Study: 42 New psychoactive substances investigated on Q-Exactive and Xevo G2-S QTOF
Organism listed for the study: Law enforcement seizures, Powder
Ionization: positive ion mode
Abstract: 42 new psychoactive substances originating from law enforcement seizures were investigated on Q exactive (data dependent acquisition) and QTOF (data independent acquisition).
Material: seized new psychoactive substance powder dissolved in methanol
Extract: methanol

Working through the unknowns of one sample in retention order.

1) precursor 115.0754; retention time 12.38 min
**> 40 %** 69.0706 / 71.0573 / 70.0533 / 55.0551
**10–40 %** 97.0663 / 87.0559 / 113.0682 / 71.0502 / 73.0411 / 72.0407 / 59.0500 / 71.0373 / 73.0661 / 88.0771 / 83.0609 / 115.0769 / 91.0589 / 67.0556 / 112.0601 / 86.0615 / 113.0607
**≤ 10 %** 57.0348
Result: Likely formula C6H10O2 ([M+H]+, ion C6H11O2+).

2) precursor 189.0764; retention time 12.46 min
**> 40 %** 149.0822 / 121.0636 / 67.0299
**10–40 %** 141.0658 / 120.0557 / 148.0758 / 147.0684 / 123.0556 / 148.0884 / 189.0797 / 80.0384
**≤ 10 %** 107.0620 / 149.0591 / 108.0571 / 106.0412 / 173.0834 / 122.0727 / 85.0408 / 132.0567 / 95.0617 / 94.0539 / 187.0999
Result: Tentative composition C9H9N4O+. Confidence 0.56.
Peak assignments: m/z 189.0797 precursor; m/z 132.0567 C7H6N3+ loss of C2H3NO; m/z 123.0556 C6H7N2O+ loss of C3H2N2; m/z 122.0727 C6H8N3+ loss of C3HNO; m/z 120.0557 C6H6N3+ loss of C3H3NO; m/z 107.0620 C6H7N2+ loss of C3H2N2O; m/z 106.0412 C5H4N3+ loss of C4H5NO; m/z 95.0617 C5H7N2+ loss of C4H2N2O; m/z 85.0408 C3H5N2O+; m/z 67.0299 C3H3N2+

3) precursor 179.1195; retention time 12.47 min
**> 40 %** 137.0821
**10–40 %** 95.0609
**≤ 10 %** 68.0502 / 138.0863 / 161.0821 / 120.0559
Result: Fragments with one fitting formula: 95.0609 C5H7N2+, 68.0502 C4H6N+. Formula: undetermined. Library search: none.
